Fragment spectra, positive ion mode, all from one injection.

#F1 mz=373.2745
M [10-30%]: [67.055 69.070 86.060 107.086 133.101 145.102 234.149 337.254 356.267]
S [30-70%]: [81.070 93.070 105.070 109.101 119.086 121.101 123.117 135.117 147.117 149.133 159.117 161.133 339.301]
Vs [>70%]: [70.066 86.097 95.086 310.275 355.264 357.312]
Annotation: Precursor loses H2O to 355.264, 2 H2O to 337.254. Small ions: 161.133 C12H17+, 159.117 C12H15+, 149.133 C11H17+, 147.117 C11H15+, 145.102 C11H13+, 135.117 C10H15+, 133.101 C10H13+, 123.117 C9H15+, 119.086 C9H11+, 109.101 C8H13+, 107.086 C8H11+, 105.070 C8H9+, 95.086 C7H11+, 93.070 C7H9+, 86.097 C5H12N+, 86.060 C4H8NO+, 81.070 C6H9+, 70.066 C4H8N+, 69.070 C5H9+, 67.055 C5H7+. Observed at 228 s.

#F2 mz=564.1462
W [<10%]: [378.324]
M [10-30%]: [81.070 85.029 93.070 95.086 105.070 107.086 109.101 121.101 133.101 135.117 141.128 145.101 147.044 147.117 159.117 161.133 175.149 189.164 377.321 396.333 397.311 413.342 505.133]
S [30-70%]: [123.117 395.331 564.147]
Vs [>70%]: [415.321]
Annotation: Small ions: 161.133 C12H17+, 159.117 C12H15+, 147.117 C11H15+, 145.101 C11H13+, 141.128 C9H17O+, 135.117 C10H15+, 133.101 C10H13+, 123.117 C9H15+, 109.101 C8H13+, 107.086 C8H11+, 105.070 C8H9+, 95.086 C7H11+, 93.070 C7H9+, 85.029 C4H5O2+, 81.070 C6H9+. Observed at 247 s.

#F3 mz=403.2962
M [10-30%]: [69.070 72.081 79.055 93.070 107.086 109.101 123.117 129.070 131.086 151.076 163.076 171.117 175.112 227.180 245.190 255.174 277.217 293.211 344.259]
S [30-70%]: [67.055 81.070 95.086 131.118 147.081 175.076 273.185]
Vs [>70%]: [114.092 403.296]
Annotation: Tentative composition C24H39N2O3+. (p = 0.52). Observed at 272 s.
Peaks: 403.296 = precursor; 344.259 = C22H34NO2+ loss of C2H5NO; 293.211 = C18H29O3+; 277.217 = C18H29O2+; 273.185 = C18H25O2+; 255.174 = C18H23O+; 245.190 = C17H25O+; 227.180 = C17H23+; 175.112 = C12H15O+; 175.076 = C11H11O2+; 171.117 = C13H15+; 163.076 = C10H11O2+; 151.076 = C9H11O2+; 147.081 = C10H11O+; 131.118 = C6H15N2O+; 131.086 = C10H11+; 129.070 = C10H9+; 123.117 = C9H15+; 114.092 = C6H12NO+; 109.101 = C8H13+; 107.086 = C8H11+; 95.086 = C7H11+; 93.070 = C7H9+; 81.070 = C6H9+; 79.055 = C6H7+; 72.081 = C4H10N+; 69.070 = C5H9+; 67.055 = C5H7+

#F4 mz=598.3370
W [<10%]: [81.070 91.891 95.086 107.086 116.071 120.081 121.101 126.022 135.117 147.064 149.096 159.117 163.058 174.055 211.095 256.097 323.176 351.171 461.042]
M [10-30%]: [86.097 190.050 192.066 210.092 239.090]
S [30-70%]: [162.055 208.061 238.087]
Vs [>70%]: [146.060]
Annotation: Small ions: 120.081 C8H10N+, 116.071 C5H10NO2+, 86.097 C5H12N+, 81.070 C6H9+. Observed at 254 s.

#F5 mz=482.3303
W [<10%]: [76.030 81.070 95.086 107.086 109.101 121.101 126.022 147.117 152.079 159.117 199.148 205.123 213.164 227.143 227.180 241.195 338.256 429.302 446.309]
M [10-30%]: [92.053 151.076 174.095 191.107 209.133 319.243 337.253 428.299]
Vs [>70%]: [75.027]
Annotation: Tentatively CSCCNC(=O)CCC(C)C1CCC2C3C(O)CC4CC(O)CCC4(C)C3CC(O)C12C or a related isomer (C27H47NO4S, [M+H]+). Class: Steroids and steroid derivatives. (p = 0.52). Observed at 254 s.
Peaks: 446.309 = C27H44NO2S+ loss of 2 H2O; 428.299 = C27H42NOS+ loss of 3 H2O; 337.253 = C24H33O+; 319.243 = C24H31+; 227.180 = C17H23+; 227.143 = C16H19O+; 213.164 = C16H21+; 209.133 = C16H17+; 199.148 = C15H19+; 191.107 = C12H15O2+; 174.095 = C8H16NOS+; 159.117 = C12H15+; 151.076 = C9H11O2+; 126.022 = C2H8NO3S+; 109.101 = C8H13+; 107.086 = C8H11+; 95.086 = C7H11+; 92.053 = C3H10NS+; 81.070 = C6H9+; 75.027 = C3H7S+
Chance of each structure for C27H47NO4S [M+H]+: 0.40 CSCCNC(=O)CCC(C)C1CCC2C3C(O)CC4CC(O)CCC4(C)C3CC(O)C12C; 0.13 CSCCNC(=O)CCC(C)C1CCC2C3C(O)C(O)C4CC(O)CCC4(C)C3CCC12C; 0.47 not listed

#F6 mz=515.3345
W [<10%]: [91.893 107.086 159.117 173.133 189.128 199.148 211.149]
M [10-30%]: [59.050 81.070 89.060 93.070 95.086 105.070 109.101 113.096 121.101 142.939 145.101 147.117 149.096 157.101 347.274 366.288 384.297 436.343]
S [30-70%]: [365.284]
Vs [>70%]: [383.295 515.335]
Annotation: Tentative composition C29H48NaO6+. A better scan would help confirm this. (p = 0.77). Observed at 243 s.
Peaks: 515.335 = precursor; 383.295 = C26H39O2+; 365.284 = C26H37O+; 347.274 = C26H35+; 211.149 = C16H19+; 199.148 = C15H19+; 189.128 = C13H17O+; 173.133 = C13H17+; 159.117 = C12H15+; 157.101 = C12H13+; 149.096 = C10H13O+; 147.117 = C11H15+; 145.101 = C11H13+; 113.096 = C7H13O+; 109.101 = C8H13+; 107.086 = C8H11+; 105.070 = C8H9+; 95.086 = C7H11+; 93.070 = C7H9+; 81.070 = C6H9+; 59.050 = C3H7O+

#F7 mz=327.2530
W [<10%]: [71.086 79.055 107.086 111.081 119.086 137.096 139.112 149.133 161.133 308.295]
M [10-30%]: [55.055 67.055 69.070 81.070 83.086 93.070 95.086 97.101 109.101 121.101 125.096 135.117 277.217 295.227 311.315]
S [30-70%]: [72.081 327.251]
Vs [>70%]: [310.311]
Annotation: Tentative composition C19H35O4+. (p = 0.70). Observed at 297 s.
Peaks: 327.251 = precursor; 295.227 = C18H31O3+ loss of CH4O; 277.217 = C18H29O2+ loss of CH6O2; 161.133 = C12H17+; 149.133 = C11H17+; 139.112 = C9H15O+; 137.096 = C9H13O+; 135.117 = C10H15+; 125.096 = C8H13O+; 119.086 = C9H11+; 111.081 = C7H11O+; 109.101 = C8H13+; 107.086 = C8H11+; 97.101 = C7H13+; 95.086 = C7H11+; 93.070 = C7H9+; 83.086 = C6H11+; 81.070 = C6H9+; 79.055 = C6H7+; 71.086 = C5H11+; 69.070 = C5H9+; 67.055 = C5H7+; 55.055 = C4H7+

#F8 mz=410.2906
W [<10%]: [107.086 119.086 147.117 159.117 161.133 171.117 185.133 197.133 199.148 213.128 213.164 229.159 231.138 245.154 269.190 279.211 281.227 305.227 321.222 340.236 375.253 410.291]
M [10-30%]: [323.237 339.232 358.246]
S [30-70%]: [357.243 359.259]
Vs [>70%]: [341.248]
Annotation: Likely formula C23H36O5 ([M+NH4]+, ion C23H40NO5+). Observed at 228 s.

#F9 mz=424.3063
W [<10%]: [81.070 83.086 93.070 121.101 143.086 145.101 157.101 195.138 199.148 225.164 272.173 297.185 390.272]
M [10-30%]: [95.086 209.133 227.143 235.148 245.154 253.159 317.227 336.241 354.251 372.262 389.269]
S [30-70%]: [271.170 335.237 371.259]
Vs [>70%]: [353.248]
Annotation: Tentatively 7-Ketodeoxycholic acid, CC(CCC(=O)O)C1CCC2C3C(=O)CC4CC(O)CCC4(C)C3CC(O)C12C (C24H38O5, [M+NH4]+). Class: Steroids and steroid derivatives. (p = 0.66). Observed at 231 s.
Peaks: 389.269 = C24H37O4+ loss of H2O + NH3; 371.259 = C24H35O3+ loss of 2 H2O + NH3; 353.248 = C24H33O2+ loss of H9NO3; 335.237 = C24H31O+ loss of H11NO4; 227.143 = C16H19O+; 225.164 = C17H21+; 209.133 = C16H17+; 199.148 = C15H19+; 195.138 = C12H19O2+; 157.101 = C12H13+; 145.101 = C11H13+; 143.086 = C11H11+; 95.086 = C7H11+; 93.070 = C7H9+; 83.086 = C6H11+; 81.070 = C6H9+
Chance of each structure for C24H38O5 [M+NH4]+: 0.66 7-Ketodeoxycholic acid, CC(CCC(=O)O)C1CCC2C3C(=O)CC4CC(O)CCC4(C)C3CC(O)C12C; 0.34 not listed

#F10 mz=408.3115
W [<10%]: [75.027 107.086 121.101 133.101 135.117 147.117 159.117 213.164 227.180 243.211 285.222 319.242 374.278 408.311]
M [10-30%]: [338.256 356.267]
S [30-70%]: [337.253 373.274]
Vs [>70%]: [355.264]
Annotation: Tentatively 7alpha-hydroxy-3-oxo-5beta-cholan-24-oate, CC(CCC(=O)O)C1CCC2C3C(O)CC4CC(=O)CCC4(C)C3CCC12C or a related isomer (C24H38O4, [M+NH4]+). Class: Steroids and steroid derivatives. (p = 0.68). Observed at 288 s.
Peaks: 408.311 = precursor; 373.274 = C24H37O3+ loss of H2O + NH3; 355.264 = C24H35O2+ loss of 2 H2O + NH3; 337.253 = C24H33O+ loss of H9NO3; 319.242 = C24H31+ loss of H11NO4; 243.211 = C18H27+; 213.164 = C16H21+; 159.117 = C12H15+
Chance of each structure for C24H38O4 [M+NH4]+: 0.41 7alpha-hydroxy-3-oxo-5beta-cholan-24-oate, CC(CCC(=O)O)C1CCC2C3C(O)CC4CC(=O)CCC4(C)C3CCC12C; 0.24 12alpha-hydroxy-3-oxo-5beta-cholan-24-oate, CC(CCC(=O)O)C1CCC2C3CCC4CC(=O)CCC4(C)C3CC(O)C12C; 0.06 3beta-Hydroxy-11-oxo-5beta-cholan-24-oic Acid, CC(CCC(=O)O)C1CCC2C3CCC4CC(O)CCC4(C)C3C(=O)CC12C; 0.05 CC(CCC(=O)O)C1CCC2C3CC(=O)C4CC(O)CCC4(C)C3CCC12C; 0.24 not listed

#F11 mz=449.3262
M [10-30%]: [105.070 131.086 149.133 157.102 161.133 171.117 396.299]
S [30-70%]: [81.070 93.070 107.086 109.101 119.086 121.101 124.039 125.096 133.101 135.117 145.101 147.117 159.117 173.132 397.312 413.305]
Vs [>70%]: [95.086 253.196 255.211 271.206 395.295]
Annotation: Tentative composition C27H45O5+. (p = 0.50). Observed at 230 s.
Peaks: 413.305 = C27H41O3+ loss of 2 H2O; 395.295 = C27H39O2+ loss of 3 H2O; 271.206 = C19H27O+; 255.211 = C19H27+; 173.132 = C13H17+; 171.117 = C13H15+; 161.133 = C12H17+; 159.117 = C12H15+; 157.102 = C12H13+; 149.133 = C11H17+; 147.117 = C11H15+; 145.101 = C11H13+; 135.117 = C10H15+; 133.101 = C10H13+; 131.086 = C10H11+; 125.096 = C8H13O+; 119.086 = C9H11+; 109.101 = C8H13+; 107.086 = C8H11+; 105.070 = C8H9+; 95.086 = C7H11+; 93.070 = C7H9+; 81.070 = C6H9+
Chance of each structure for C27H46O6 [M+H-H2O]+: 0.14 CC(CCC(O)C(C)C1C(O)CC2C3C(O)CC4CC(O)CCC4(C)C3CCC21C)C(=O)O; 0.86 not listed

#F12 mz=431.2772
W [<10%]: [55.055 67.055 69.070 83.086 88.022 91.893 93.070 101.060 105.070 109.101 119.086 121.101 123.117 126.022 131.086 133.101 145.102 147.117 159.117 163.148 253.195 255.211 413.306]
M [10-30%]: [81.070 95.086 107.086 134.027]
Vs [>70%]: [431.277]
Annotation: Likely formula C24H40O5 ([M+Na]+, ion C24H40NaO5+). Class: Steroids and steroid derivatives. (p = 0.93). Observed at 237 s.
Peaks: 431.277 = precursor; 255.211 = C19H27+; 163.148 = C12H19+; 159.117 = C12H15+; 147.117 = C11H15+; 145.102 = C11H13+; 133.101 = C10H13+; 131.086 = C10H11+; 123.117 = C9H15+; 119.086 = C9H11+; 109.101 = C8H13+; 107.086 = C8H11+; 105.070 = C8H9+; 101.060 = C5H9O2+; 95.086 = C7H11+; 93.070 = C7H9+; 83.086 = C6H11+; 81.070 = C6H9+; 69.070 = C5H9+; 67.055 = C5H7+; 55.055 = C4H7+

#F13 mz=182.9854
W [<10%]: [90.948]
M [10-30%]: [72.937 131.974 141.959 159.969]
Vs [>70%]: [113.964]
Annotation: Likely inorganic or metal-containing ion. (p = 0.80). Observed at 249 s.

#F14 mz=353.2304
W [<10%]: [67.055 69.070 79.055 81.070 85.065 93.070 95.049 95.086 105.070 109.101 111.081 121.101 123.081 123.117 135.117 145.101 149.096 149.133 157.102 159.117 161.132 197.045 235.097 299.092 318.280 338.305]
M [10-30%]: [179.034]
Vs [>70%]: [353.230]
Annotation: Tentative composition C18H34NaO5+. A better scan would help confirm this. Observed at 239 s.

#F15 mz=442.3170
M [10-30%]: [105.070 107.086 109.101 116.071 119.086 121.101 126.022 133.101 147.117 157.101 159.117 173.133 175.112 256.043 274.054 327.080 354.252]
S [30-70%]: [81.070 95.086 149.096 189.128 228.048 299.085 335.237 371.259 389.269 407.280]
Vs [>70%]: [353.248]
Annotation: Tentative composition C24H44NO6+. Class: Steroids and steroid derivatives. (p = 0.85). Observed at 234 s.
Peaks: 407.280 = C24H39O5+ loss of H2O + NH3; 389.269 = C24H37O4+ loss of 2 H2O + NH3; 371.259 = C24H35O3+ loss of H9NO3; 353.248 = C24H33O2+ loss of H11NO4; 189.128 = C13H17O+; 175.112 = C12H15O+; 173.133 = C13H17+; 159.117 = C12H15+; 157.101 = C12H13+; 149.096 = C10H13O+; 147.117 = C11H15+; 133.101 = C10H13+; 119.086 = C9H11+; 109.101 = C8H13+; 107.086 = C8H11+; 105.070 = C8H9+; 95.086 = C7H11+; 81.070 = C6H9+

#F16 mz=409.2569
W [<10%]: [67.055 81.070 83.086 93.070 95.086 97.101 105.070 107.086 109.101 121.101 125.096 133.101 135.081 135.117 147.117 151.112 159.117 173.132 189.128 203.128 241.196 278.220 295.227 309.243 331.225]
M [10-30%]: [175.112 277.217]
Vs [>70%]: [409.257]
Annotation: Likely formula C21H38O6 ([M+Na]+, ion C21H38NaO6+). Another ion of the same compound would help confirm this. (p = 0.87). Observed at 250 s.
Peaks: 409.257 = precursor; 331.225 = C19H32NaO3+ loss of C2H6O3; 309.243 = C19H33O3+; 295.227 = C18H31O3+; 277.217 = C18H29O2+; 241.196 = C18H25+; 203.128 = C10H19O4+; 189.128 = C13H17O+; 175.112 = C12H15O+; 173.132 = C13H17+; 159.117 = C12H15+; 151.112 = C10H15O+; 147.117 = C11H15+; 135.117 = C10H15+; 135.081 = C9H11O+; 133.101 = C10H13+; 125.096 = C8H13O+; 109.101 = C8H13+; 107.086 = C8H11+; 105.070 = C8H9+; 97.101 = C7H13+; 95.086 = C7H11+; 93.070 = C7H9+; 83.086 = C6H11+; 81.070 = C6H9+; 67.055 = C5H7+

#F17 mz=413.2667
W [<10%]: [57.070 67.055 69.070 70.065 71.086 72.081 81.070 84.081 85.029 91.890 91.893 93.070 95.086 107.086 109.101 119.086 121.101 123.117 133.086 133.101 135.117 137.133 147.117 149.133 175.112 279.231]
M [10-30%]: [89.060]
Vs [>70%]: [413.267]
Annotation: Small ions: 149.133 C11H17+, 147.117 C11H15+, 137.133 C10H17+, 135.117 C10H15+, 133.101 C10H13+, 133.086 C6H13O3+, 123.117 C9H15+, 119.086 C9H11+, 109.101 C8H13+, 107.086 C8H11+, 95.086 C7H11+, 93.070 C7H9+, 89.060 C4H9O2+, 85.029 C4H5O2+, 84.081 C5H10N+, 81.070 C6H9+, 72.081 C4H10N+, 71.086 C5H11+, 70.065 C4H8N+, 69.070 C5H9+, 67.055 C5H7+, 57.070 C4H9+. Observed at 273 s.

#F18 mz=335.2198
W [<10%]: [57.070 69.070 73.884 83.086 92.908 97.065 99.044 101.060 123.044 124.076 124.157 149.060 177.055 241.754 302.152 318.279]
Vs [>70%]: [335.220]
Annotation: Tentative composition C18H32NaO4+. A better scan would help confirm this. (p = 0.81). Observed at 281 s.
Peaks: 335.220 = precursor; 149.060 = C9H9O2+; 123.044 = C7H7O2+; 101.060 = C5H9O2+; 99.044 = C5H7O2+; 97.065 = C6H9O+; 83.086 = C6H11+; 69.070 = C5H9+; 57.070 = C4H9+

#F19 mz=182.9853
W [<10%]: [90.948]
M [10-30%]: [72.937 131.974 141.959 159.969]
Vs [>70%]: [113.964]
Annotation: Likely inorganic or metal-containing ion. (p = 0.80). Observed at 289 s.

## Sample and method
Sample origin: Mus musculus
MS platform: Q Exactive
This injection: method: C18 positive mode DDA Q Exactive; material: feces
Project: Maternal Infant Mouse Antibiotics
Tags: antibiotics, milk
Accession: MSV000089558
